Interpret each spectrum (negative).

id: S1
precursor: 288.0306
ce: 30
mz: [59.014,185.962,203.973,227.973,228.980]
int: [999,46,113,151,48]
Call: Candidate ion formulas, none certain: C11H12Cl2N3O2- (81% of fragment height). The spectrum may be mixed. Elutes at 19.9 min.

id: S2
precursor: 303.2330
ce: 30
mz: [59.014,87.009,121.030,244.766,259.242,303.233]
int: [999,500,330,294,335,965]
annotation: ["C2H3O2-",null,"C7H5O2- loss of C13H26",null,null,"C20H31O2- (precursor)"]
Call: Likely formula C20H32O2 ([M-H]-, ion C20H31O2-). The spectrum may be mixed. Elutes at 19.9 min.

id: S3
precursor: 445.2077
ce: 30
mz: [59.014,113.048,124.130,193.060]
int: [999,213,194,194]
annotation: ["C2H3O2-",null,null,null]
Call: Ion formula probably C21H33O10-. This scan alone may not settle the call. The spectrum may be mixed. Elutes at 19.9 min.

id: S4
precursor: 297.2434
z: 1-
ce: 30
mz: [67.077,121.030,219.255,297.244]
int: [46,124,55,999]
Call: Ion formula probably C18H33O3-. Elutes at 19.9 min.

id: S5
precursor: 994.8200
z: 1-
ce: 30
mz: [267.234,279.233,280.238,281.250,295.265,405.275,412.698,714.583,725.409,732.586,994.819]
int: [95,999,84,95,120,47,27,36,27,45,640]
annotation: [null,"C18H31O2-",null,null,null,null,null,null,null,null,"C59H113NO8P- (precursor)"]
Call: Tentatively CCCCCC=CCC=CCCCCCCCC(=O)OC(COCCCCCCCCCCCCCCCCCCCC)COP(=O)(O)OCCNC(=O)CCCCCCCCCCCCCCC or a related isomer (C59H114NO8P, [M-H]-). Likely class: Glycerophospholipids. Elutes at 19.9 min.
Possible structures for C59H114NO8P [M-H]- (probability): 25% CCCCCC=CCC=CCCCCCCCC(=O)OC(COCCCCCCCCCCCCCCCCCC)COP(=O)(O)OCCNC(=O)CCCCCCCCCCCCCCCCC; 20% CCCCCC=CCC=CCCCCCCCC(=O)OC(COCCCCCCCCCCCCCCCCCCCC)COP(=O)(O)OCCNC(=O)CCCCCCCCCCCCCCC; 55% other

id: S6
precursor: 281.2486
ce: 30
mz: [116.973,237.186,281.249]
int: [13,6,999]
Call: The ion is C18H33O2-. Possibly formed in the source. Elutes at 19.9 min.

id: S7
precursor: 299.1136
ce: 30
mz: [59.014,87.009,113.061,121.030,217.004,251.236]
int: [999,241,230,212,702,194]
annotation: ["C2H3O2-","C3H3O3-","C6H9O2- loss of C8H10O5","C7H5O2- loss of C7H14O5",null,null]
Call: Ion formula probably C14H19O7-. This scan alone may not settle the call. The spectrum may be mixed. Elutes at 19.9 min.

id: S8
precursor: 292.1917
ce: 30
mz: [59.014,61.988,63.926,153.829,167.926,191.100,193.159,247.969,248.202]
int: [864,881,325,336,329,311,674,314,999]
annotation: ["C2H3O2-",null,null,null,null,null,"C13H21O- loss of C4H5NO2",null,"C16H26NO- loss of CO2"]
Call: Ion formula probably C17H26NO3-. This ion alone may not settle the call. Elutes at 19.9 min.

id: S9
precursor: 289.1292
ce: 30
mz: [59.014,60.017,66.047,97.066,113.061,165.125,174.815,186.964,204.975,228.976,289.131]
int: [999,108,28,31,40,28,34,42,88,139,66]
annotation: ["C2H3O2-",null,null,null,null,null,null,null,null,null,"C13H21O7- (precursor)"]
Call: Ion formula probably C13H21O7-. This ion alone may not settle the call. The spectrum may be mixed. Elutes at 19.9 min.

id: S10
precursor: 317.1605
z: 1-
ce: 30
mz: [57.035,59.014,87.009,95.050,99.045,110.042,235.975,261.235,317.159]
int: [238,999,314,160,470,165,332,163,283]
annotation: ["C3H5O-","C2H3O2-","C3H3O3-","C6H7O-","C5H7O2-",null,null,null,"C15H25O7- (precursor)"]
Call: Ion formula probably C15H25O7-. Elutes at 19.9 min.

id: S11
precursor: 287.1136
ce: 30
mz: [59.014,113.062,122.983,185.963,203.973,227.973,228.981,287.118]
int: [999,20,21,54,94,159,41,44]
annotation: ["C2H3O2-",null,null,null,null,null,null,null]
Call: Ion formula probably C13H19O7-. This ion alone may not settle the call. The spectrum may be mixed. Elutes at 19.9 min.

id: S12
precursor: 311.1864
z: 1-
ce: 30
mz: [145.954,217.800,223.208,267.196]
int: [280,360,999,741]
annotation: [null,null,"C15H27O- loss of C2O4","C16H27O3- loss of CO2"]
Call: Ion formula probably C17H27O5-. The spectrum may be mixed. Elutes at 19.9 min.

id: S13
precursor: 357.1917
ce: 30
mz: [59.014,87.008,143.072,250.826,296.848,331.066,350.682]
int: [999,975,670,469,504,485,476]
annotation: ["C2H3O2-","C3H3O3-","C7H11O3-",null,null,null,null]
Call: Ion formula probably C18H29O7-. The spectrum may be mixed. Elutes at 19.9 min.

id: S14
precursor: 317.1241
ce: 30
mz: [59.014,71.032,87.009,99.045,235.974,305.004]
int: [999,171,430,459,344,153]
annotation: ["C2H3O2-",null,"C3H3O3-","C5H7O2-",null,null]
Call: The ion is C14H21O8-. This scan alone may not settle the call. The spectrum may be mixed. Elutes at 19.9 min.

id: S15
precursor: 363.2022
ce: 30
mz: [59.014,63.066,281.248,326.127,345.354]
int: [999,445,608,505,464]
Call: Ion formula probably C17H31O8-. Much of the strong signal is not assigned to this ion. Elutes at 19.9 min.

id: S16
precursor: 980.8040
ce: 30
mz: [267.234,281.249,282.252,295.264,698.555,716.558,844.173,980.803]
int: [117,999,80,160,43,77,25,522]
annotation: [null,"C18H33O2-",null,"C19H35O2-",null,"C40H79NO7P-",null,"C58H111NO8P- (precursor)"]
Call: Likely formula C58H112NO8P ([M-H]-, ion C58H111NO8P-). Likely class: Glycerophospholipids. Elutes at 19.9 min.
Possible structures for C58H112NO8P [M-H]- (probability): 16% CCCCCCCCC=CCCCCCCCC(=O)OC(COC=CCCCCCCCCCCCCC(C)C)COP(=O)(O)OCCNC(=O)CCCCCCCCCCCCCCCCC; 84% other

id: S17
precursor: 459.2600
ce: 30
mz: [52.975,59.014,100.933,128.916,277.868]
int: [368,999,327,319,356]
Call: Ion formula probably C23H39O9-. This scan alone may not settle the call. Much of the strong signal is not assigned to this ion. The spectrum may be mixed. Elutes at 19.9 min.

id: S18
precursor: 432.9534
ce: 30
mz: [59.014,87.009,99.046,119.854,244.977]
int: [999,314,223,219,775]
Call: Reads as inorganic or metal-containing ion. This scan alone may not settle the call. The spectrum may be mixed. Elutes at 19.9 min.

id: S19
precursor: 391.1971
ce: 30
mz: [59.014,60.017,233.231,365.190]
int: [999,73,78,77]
annotation: ["C2H3O2-",null,null,null]
Call: Ion formula probably C18H31O9-. The spectrum may be mixed. Elutes at 19.9 min.

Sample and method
Source: Caenorhabditis elegans
Instrument: Thermo Orbitrap ID-X Tribrid
Study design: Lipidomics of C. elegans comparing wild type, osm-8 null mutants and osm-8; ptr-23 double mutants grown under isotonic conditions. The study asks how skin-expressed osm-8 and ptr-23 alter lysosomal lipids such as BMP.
Sample metadata: genotype: osm-8(dr170) mutant; time: day 1 adult; medium: NGM plates with OP50, 51 mM NaCl; method: negative mode lipidomics, C18; material: whole worms (day 1 adults)
Project: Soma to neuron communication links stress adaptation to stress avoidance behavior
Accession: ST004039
